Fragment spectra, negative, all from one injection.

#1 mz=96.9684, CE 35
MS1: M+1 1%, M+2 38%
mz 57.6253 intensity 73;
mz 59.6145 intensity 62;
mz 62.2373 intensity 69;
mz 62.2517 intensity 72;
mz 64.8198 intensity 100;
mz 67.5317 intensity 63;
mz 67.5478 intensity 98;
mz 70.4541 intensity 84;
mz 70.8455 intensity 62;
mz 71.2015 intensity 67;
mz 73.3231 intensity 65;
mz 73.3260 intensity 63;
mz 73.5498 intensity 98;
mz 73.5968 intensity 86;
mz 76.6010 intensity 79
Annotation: Likely inorganic or metal-containing ion. This scan alone may not settle the call. Confidence 0.78. RT 671 s.

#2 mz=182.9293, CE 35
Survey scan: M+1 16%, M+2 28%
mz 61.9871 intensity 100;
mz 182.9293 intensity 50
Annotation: Likely inorganic or metal-containing ion. Confidence 0.65. RT 673 s.

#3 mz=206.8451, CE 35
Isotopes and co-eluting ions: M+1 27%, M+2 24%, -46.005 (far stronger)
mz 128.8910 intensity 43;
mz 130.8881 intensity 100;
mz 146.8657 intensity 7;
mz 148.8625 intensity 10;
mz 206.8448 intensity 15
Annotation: Likely inorganic or metal-containing ion. Confidence 0.80. RT 673 s.

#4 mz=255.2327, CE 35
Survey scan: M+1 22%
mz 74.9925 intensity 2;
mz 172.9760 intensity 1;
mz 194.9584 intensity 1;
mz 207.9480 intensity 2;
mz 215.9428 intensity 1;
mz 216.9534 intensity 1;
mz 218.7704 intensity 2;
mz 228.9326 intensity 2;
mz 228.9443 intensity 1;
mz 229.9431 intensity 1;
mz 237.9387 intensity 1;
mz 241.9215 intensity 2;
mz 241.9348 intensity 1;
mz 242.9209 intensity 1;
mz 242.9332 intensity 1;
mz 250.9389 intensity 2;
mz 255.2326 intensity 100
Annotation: Ion formula C16H31O2-; adduct and structure open. RT 709 s.

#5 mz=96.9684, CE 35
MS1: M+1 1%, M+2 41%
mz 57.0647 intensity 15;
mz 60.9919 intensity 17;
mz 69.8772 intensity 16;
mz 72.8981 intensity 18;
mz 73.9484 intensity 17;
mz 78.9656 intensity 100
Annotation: Likely inorganic or metal-containing ion. Confidence 0.65. RT 717 s.

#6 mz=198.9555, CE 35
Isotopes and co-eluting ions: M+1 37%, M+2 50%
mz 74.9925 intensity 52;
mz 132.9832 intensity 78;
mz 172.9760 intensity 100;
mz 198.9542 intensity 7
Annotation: Likely inorganic or metal-containing ion. Confidence 0.80. RT 750 s.

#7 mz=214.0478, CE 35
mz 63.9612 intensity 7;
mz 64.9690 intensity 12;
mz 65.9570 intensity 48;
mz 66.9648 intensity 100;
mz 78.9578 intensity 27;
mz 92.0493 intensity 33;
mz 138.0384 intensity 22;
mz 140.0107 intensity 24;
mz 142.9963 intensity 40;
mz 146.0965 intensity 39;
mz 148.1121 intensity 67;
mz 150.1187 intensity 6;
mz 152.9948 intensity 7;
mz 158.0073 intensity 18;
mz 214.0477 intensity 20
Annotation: Tentative composition C5H13NO6P-. The spectrum may be mixed. RT 756 s.

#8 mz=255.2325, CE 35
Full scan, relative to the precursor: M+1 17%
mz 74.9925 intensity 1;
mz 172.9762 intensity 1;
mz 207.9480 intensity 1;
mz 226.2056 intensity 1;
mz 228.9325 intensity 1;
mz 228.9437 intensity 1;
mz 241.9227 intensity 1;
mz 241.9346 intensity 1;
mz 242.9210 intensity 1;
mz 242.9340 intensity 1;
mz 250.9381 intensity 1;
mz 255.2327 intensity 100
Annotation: Ion formula C16H31O2-; adduct and structure open. RT 756 s.

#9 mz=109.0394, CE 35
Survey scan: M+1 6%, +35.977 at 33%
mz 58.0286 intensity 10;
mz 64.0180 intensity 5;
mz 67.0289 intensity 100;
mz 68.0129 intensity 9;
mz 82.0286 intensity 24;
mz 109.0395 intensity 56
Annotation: Neutral losses: HCN to 82.0286, C2H2O to 67.0289. No confident formula. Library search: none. RT 803 s.

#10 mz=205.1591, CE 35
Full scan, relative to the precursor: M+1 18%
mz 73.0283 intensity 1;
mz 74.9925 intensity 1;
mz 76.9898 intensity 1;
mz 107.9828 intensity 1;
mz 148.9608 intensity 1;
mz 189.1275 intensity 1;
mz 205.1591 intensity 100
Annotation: Ion formula C14H21O-; adduct and structure open. This scan alone may not settle the call. RT 806 s.

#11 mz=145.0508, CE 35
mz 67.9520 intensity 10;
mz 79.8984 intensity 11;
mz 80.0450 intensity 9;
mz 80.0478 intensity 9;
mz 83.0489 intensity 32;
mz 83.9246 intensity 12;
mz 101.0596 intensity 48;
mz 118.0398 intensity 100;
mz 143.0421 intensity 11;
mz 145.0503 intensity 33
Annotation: Tentative composition C6H9O4-. This spectrum alone may not be enough to confirm it. Much of the strong signal is not assigned to this ion. RT 838 s.

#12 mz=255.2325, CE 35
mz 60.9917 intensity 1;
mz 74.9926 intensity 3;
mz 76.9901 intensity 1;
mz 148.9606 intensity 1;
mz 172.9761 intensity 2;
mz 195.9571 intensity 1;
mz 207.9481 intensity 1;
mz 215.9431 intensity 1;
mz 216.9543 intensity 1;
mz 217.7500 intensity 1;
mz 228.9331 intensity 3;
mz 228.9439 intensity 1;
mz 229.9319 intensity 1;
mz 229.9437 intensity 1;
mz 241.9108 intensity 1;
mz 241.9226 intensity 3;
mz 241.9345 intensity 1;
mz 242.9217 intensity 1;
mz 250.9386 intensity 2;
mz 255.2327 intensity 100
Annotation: Tentative composition C16H31O2-. RT 847 s.

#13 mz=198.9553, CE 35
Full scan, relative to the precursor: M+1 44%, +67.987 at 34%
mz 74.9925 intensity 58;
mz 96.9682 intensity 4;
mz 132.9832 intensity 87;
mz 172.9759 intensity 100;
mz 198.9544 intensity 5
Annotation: Likely inorganic or metal-containing ion. Confidence 0.80. RT 853 s.

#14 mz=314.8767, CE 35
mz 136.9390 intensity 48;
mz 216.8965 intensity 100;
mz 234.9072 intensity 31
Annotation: Likely inorganic or metal-containing ion. Confidence 0.80. The spectrum may be mixed. RT 894 s.

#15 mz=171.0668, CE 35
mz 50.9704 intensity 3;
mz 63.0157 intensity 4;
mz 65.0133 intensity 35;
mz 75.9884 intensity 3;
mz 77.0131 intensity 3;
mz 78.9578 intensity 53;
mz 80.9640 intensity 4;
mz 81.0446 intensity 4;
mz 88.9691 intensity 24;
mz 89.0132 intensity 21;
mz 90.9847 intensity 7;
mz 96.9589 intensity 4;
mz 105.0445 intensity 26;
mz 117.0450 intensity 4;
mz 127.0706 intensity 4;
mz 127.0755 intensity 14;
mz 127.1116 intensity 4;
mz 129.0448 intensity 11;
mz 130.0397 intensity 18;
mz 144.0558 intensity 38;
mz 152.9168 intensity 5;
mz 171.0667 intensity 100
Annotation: Tentative composition C9H7N4-. This spectrum alone may not be enough to confirm it. RT 941 s.

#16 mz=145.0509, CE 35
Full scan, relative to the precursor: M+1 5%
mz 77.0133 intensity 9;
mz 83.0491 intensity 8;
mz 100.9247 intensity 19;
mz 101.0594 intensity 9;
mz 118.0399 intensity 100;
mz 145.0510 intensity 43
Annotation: Tentative composition C6H9O4-. This spectrum alone may not be enough to confirm it. Much of the strong signal is not assigned to this ion. RT 942 s.

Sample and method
Acquired on: Q Exactive
This injection: dose: 90 nM; time: 48 hours; method: HILIC negative mode DDA; setting: Puget Sound seawater, 8 m depth, summer; material: marine particulate matter on filter; latitude and longitude as deposited: 48.15 N, 123.01 W; treatment: 13C7,15N-labelled homarine
Project: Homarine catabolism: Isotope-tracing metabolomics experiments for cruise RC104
